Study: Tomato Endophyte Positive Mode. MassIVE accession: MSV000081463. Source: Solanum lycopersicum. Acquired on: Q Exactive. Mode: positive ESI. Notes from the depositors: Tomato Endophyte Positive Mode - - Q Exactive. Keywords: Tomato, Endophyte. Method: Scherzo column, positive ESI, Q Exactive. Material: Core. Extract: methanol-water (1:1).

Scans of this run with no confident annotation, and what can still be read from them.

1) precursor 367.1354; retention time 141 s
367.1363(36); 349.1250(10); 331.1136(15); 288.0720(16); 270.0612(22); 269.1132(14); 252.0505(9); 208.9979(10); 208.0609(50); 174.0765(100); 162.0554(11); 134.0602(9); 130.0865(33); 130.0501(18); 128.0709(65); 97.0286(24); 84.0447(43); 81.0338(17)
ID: Ion C13H23N2O10+, likely [M+H]+ of C13H22N2O10; structure open. Confidence 0.87.
Possible structures for C13H22N2O10 [M+H]+ (probability): O=C(CCC(NC(=O)C1OC(O)C(O)C(O)C1O)C(=O)O)NCCO (in silico): 0.13; none of these: 0.87
Peak formulas, by exact mass: m/z 81.0338 C5H5O+; m/z 84.0447 C4H6NO+; m/z 97.0286 C5H5O2+; m/z 128.0709 C6H10NO2+; m/z 130.0501 C5H8NO3+; m/z 130.0865 C6H12NO2+; m/z 134.0602 C8H8NO+; m/z 162.0554 C9H8NO2+; m/z 174.0765 C7H12NO4+; m/z 208.0609 C10H10NO4+; m/z 252.0505 C11H10NO6+; m/z 269.1132 C12H17N2O5+ (loss of CH6O5); m/z 270.0612 C11H12NO7+ (loss of C2H11NO3); m/z 288.0720 C11H14NO8+ (loss of C2H9NO2); m/z 331.1136 C13H19N2O8+ (loss of 2 H2O); m/z 349.1250 C13H21N2O9+ (loss of H2O); m/z 367.1363 C13H23N2O10+ precursor

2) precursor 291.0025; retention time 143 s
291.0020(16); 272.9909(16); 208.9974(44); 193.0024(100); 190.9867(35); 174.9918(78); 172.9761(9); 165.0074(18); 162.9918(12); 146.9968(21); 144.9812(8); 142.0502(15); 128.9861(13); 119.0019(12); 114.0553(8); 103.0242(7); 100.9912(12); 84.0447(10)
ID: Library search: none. Formula: undetermined. Losses from the precursor: H2O to 272.9909. Low-mass fragments fit 142.0502 C6H8NO3+, 84.0447 C4H6NO+.

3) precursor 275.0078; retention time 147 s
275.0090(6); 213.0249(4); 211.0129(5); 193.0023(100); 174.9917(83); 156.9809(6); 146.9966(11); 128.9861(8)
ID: Likely metal adduct ion. Confidence 0.89.

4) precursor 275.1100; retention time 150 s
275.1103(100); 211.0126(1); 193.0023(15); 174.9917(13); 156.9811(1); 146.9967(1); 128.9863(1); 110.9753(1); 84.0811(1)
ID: Best ion formula, uncertain: C10H20NaO7+. This scan alone may not settle the call.

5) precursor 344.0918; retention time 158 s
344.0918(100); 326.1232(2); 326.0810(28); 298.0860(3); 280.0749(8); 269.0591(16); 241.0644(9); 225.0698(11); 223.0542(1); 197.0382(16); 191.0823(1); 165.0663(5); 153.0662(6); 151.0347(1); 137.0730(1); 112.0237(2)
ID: Ion C13H18N3O6S+, likely [M+H]+ of C13H17N3O6S; structure open. Confidence 0.72.
Peak formulas, by exact mass: m/z 112.0237 CH6NO5+; m/z 151.0347 C3H7N2O5+; m/z 153.0662 C7H9N2O2+; m/z 165.0663 C8H9N2O2+; m/z 191.0823 C10H11N2O2+; m/z 197.0382 C8H9N2O2S+; m/z 223.0542 C10H11N2O2S+; m/z 225.0698 C10H13N2O2S+; m/z 241.0644 C10H13N2O3S+; m/z 269.0591 C11H13N2O4S+ (loss of C2H5NO2); m/z 280.0749 C12H14N3O3S+ (loss of CH2O2 + H2O); m/z 298.0860 C12H16N3O4S+ (loss of CH2O2); m/z 326.0810 C13H16N3O5S+ (loss of H2O); m/z 344.0918 C13H18N3O6S+ precursor

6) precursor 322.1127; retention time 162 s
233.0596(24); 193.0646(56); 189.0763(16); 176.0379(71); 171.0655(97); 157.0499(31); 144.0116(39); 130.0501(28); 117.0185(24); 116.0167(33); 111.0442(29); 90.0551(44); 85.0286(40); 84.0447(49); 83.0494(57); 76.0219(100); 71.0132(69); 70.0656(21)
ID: Best ion formula, uncertain: C12H20NO9+. This scan alone may not settle the call. Confidence 0.63.
Peak formulas, by exact mass: m/z 71.0132 C3H3O2+; m/z 83.0494 C5H7O+; m/z 85.0286 C4H5O2+; m/z 111.0442 C6H7O2+; m/z 117.0185 C4H5O4+; m/z 157.0499 C7H9O4+; m/z 171.0655 C8H11O4+; m/z 189.0763 C8H13O5+

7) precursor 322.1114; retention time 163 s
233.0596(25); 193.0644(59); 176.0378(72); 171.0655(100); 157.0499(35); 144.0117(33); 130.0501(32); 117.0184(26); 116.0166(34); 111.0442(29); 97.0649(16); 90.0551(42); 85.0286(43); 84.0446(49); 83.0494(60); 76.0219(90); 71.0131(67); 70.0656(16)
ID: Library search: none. Tentative formulas, best first: C16H20NO4S+ (score 0.86, explains 93%). The first would be C16H19NO4S as [M+H]+. Under C16H20NO4S+: main product ions: 193.0644 C14H9O+, 176.0378 C6H10NO3S+, 171.0655 C8H11O4+, 157.0499 C7H9O4+, 144.0117 C5H6NO2S+, 130.0501 C5H8NO3+, 117.0184 C4H5O4+, 116.0166 C4H6NOS+, 111.0442 C6H7O2+, 97.0649 C6H9O+, 90.0551 C3H8NO2+, 85.0286 C4H5O2+, 84.0446 C4H6NO+, 83.0494 C5H7O+, 76.0219 C2H6NS+, 71.0131 C3H3O2+, 70.0656 C4H8N+.

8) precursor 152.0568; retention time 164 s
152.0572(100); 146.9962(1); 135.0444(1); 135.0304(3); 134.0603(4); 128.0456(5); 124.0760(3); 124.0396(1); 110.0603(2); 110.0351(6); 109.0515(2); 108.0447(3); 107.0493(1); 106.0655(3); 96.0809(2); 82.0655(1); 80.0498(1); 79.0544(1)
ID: The ion is C5H6N5O+.

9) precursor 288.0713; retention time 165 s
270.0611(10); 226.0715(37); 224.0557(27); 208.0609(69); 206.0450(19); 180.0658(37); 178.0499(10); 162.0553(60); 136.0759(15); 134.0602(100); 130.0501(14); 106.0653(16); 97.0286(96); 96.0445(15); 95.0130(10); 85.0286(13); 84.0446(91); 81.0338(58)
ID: Best ion formula, uncertain: C11H14NO8+. This scan alone may not settle the call. Confidence 0.83.
Peak formulas, by exact mass: m/z 81.0338 C5H5O+; m/z 84.0446 C4H6NO+; m/z 85.0286 C4H5O2+; m/z 95.0130 C5H3O2+; m/z 96.0445 C5H6NO+; m/z 97.0286 C5H5O2+; m/z 106.0653 C7H8N+; m/z 130.0501 C5H8NO3+; m/z 134.0602 C8H8NO+; m/z 136.0759 C8H10NO+; m/z 162.0553 C9H8NO2+; m/z 178.0499 C9H8NO3+; m/z 180.0658 C9H10NO3+; m/z 206.0450 C10H8NO4+ (loss of CH6O4); m/z 208.0609 C10H10NO4+ (loss of CH4O4); m/z 224.0557 C10H10NO5+ (loss of CH2O2 + H2O); m/z 226.0715 C10H12NO5+ (loss of CH2O3); m/z 270.0611 C11H12NO7+ (loss of H2O)

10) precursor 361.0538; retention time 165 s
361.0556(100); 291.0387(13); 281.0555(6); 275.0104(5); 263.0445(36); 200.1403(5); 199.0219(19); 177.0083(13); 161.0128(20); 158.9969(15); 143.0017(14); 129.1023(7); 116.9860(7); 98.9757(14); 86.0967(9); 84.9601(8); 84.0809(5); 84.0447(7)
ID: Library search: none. Formula: undetermined. Low-mass fragments fit 129.1023 C6H13N2O+, 86.0967 C5H12N+, 84.0809 C5H10N+, 84.0447 C4H6NO+. Possible markers: 86.0967 (leucine or isoleucine immonium), 84.0447 (glutamate or glutamine fragment).

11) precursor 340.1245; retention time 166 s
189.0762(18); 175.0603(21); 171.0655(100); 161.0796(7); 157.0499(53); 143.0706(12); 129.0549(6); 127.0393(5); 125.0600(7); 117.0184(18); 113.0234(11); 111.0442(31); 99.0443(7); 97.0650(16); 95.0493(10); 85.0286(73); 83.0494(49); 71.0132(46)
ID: Ion C12H22NO10+, likely [M+NH4]+ of C12H18O10; structure open. Confidence 0.76.
Possible structures for C12H18O10 [M+NH4]+ (probability): Lepidimoic acid, CC1OC(O)C(OC2OC(C(=O)O)=CC(O)C2O)C(O)C1O: 0.17; CC(O)C(O)C(O)C(C=O)OC1OC(C(=O)O)=CC(O)C1O: 0.03; none of these: 0.80
Peak formulas, by exact mass: m/z 71.0132 C3H3O2+; m/z 83.0494 C5H7O+; m/z 85.0286 C4H5O2+; m/z 95.0493 C6H7O+; m/z 97.0650 C6H9O+; m/z 99.0443 C5H7O2+; m/z 111.0442 C6H7O2+; m/z 113.0234 C5H5O3+; m/z 117.0184 C4H5O4+; m/z 125.0600 C7H9O2+; m/z 127.0393 C6H7O3+; m/z 129.0549 C6H9O3+; m/z 143.0706 C7H11O3+; m/z 157.0499 C7H9O4+; m/z 171.0655 C8H11O4+; m/z 175.0603 C7H11O5+; m/z 189.0762 C8H13O5+

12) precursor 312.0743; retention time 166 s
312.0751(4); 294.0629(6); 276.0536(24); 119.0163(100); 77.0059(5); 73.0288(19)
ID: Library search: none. Tentative formulas, best first: C10H18NO8S+ (score 0.21, explains 87%). Losses from the precursor: 2 H2O to 276.0536. Low-mass fragments fit 73.0288 C3H5O2+.

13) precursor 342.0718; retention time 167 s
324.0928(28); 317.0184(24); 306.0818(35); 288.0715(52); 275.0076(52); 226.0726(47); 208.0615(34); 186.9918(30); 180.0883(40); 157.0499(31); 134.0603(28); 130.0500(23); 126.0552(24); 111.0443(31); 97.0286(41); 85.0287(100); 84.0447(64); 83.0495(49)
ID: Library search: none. Tentative formulas, best first: C12H18NNaO7P+ (score 0.26, explains 76%). Low-mass fragments fit 157.0499 C7H9O4+, 130.0500 C5H8NO3+, 126.0552 C6H8NO2+, 111.0443 C6H7O2+, 97.0286 C5H5O2+, 85.0287 C4H5O2+, 84.0447 C4H6NO+, 83.0495 C5H7O+. Possible markers: 84.0447 (glutamate or glutamine fragment).

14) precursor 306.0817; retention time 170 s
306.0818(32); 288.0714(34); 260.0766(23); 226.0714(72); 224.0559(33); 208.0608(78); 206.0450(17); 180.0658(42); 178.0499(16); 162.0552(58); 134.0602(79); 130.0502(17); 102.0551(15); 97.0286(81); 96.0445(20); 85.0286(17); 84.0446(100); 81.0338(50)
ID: Likely calcium adduct ion: CaC5H20N3O9+. Confidence 0.52.

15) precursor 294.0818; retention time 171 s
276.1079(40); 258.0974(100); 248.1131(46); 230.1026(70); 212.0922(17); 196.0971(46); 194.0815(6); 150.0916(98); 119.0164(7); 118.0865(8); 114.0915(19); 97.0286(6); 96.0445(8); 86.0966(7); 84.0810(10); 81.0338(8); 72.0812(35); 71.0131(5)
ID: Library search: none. Formula: undetermined. Low-mass fragments fit 118.0865 C5H12NO2+, 97.0286 C5H5O2+, 96.0445 C5H6NO+, 86.0966 C5H12N+, 84.0810 C5H10N+, 81.0338 C5H5O+, 72.0812 C4H10N+.

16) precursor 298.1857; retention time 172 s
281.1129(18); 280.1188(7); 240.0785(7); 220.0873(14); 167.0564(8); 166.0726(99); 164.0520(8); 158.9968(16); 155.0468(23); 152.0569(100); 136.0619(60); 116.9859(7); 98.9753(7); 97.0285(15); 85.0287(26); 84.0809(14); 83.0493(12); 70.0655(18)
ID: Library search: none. Formula: undetermined. Low-mass fragments fit 167.0564 C6H7N4O2+, 166.0726 C6H8N5O+, 136.0619 C5H6N5+, 97.0285 C5H5O2+, 85.0287 C4H5O2+, 84.0809 C5H10N+, 83.0493 C5H7O+, 70.0655 C4H8N+. Possible markers: 136.0619 (protonated adenine), 70.0655 (proline immonium).

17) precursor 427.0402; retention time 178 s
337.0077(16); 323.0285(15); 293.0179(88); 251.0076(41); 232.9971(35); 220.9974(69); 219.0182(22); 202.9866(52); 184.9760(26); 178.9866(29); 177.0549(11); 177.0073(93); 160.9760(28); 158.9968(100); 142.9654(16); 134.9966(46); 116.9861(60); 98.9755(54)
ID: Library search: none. Tentative formulas, best first: C15H17NaO11P+ (score 0.29, explains 94%). Losses from the precursor: C6H8O6 to 251.0076.

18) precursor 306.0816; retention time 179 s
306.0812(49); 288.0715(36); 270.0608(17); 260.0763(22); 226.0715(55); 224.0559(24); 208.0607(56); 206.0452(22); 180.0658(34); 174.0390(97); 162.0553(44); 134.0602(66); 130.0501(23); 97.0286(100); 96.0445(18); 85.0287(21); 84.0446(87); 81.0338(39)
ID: Likely calcium adduct ion: CaC5H20N3O9+. Confidence 0.52.

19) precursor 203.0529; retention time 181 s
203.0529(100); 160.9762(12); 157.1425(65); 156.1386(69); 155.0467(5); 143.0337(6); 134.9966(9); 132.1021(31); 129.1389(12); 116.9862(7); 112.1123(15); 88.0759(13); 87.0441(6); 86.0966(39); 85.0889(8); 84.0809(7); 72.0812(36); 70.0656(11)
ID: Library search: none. Formula: undetermined. Low-mass fragments fit 87.0441 C4H7O2+.

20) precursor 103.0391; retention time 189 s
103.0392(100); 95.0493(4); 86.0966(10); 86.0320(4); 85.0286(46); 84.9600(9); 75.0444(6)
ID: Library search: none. Formula: undetermined. Losses from the precursor: H2O to 85.0286, CO to 75.0444. Low-mass fragments fit 85.0286 C4H5O2+, 75.0444 C3H7O2+.

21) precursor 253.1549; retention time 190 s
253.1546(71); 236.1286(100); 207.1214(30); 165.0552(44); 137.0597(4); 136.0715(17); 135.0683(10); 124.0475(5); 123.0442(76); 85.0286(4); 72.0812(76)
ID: Likely N-(4-aminobutyl)-3-(3,4-dihydroxyphenyl)propanimidic acid, NCCCCNC(=O)CCc1ccc(O)c(O)c1 (C13H20N2O3, [M+H]+). Likely class: Phenols. Confidence 0.75.
Possible structures for C13H20N2O3 [M+H]+ (probability): N-(4-aminobutyl)-3-(3,4-dihydroxyphenyl)propanimidic acid, NCCCCNC(=O)CCc1ccc(O)c(O)c1: 0.75; none of these: 0.25
Peak formulas, by exact mass: m/z 72.0812 C4H10N+ from *CCCCN; m/z 85.0286 C4H5O2+; m/z 123.0442 C7H7O2+ from *Cc1ccc(O)c(O)c1; m/z 135.0683 C8H9NO+•; m/z 137.0597 C8H9O2+ from *CCc1ccc(O)c(O)c1; m/z 165.0552 C9H9O3+ from *C(=O)CCc1ccc(O)c(O)c1; m/z 236.1286 C13H18NO3+ (loss of NH3); m/z 253.1546 C13H21N2O3+ precursor

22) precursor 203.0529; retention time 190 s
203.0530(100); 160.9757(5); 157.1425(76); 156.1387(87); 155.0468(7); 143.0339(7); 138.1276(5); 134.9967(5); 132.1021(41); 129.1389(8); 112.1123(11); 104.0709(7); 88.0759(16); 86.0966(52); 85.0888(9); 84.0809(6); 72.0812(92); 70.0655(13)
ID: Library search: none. Formula: undetermined.

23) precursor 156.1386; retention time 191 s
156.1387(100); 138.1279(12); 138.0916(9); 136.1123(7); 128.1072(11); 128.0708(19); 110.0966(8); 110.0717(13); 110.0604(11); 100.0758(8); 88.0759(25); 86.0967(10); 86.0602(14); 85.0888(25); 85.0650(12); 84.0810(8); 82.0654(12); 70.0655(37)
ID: Ion C9H18NO+, likely [M+H]+ of C9H17NO; structure open. Confidence 0.85.
Peak formulas, by exact mass: m/z 70.0655 C4H8N+ (loss of C5H10O); m/z 82.0654 C5H8N+ (loss of C4H10O); m/z 84.0810 C5H10N+ (loss of C4H8O); m/z 85.0650 C5H9O+ (loss of C4H9N); m/z 86.0602 C4H8NO+ (loss of C5H10); m/z 86.0967 C5H12N+ (loss of C4H6O); m/z 88.0759 C4H10NO+ (loss of C5H8); m/z 100.0758 C5H10NO+ (loss of C4H8); m/z 110.0966 C7H12N+ (loss of C2H6O); m/z 128.1072 C7H14NO+ (loss of C2H4); m/z 138.1279 C9H16N+ (loss of H2O); m/z 156.1387 C9H18NO+ precursor

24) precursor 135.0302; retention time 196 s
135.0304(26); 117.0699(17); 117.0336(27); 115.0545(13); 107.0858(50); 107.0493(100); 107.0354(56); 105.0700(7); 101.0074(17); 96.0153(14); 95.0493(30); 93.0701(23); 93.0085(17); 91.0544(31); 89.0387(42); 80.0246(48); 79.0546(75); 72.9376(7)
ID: The ion is C5H3N4O+. This scan alone may not settle the call.

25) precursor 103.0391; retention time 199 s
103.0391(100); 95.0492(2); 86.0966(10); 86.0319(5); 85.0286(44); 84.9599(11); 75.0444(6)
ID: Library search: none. Formula: undetermined. Losses from the precursor: H2O to 85.0286, CO to 75.0444. Low-mass fragments fit 85.0286 C4H5O2+, 75.0444 C3H7O2+.
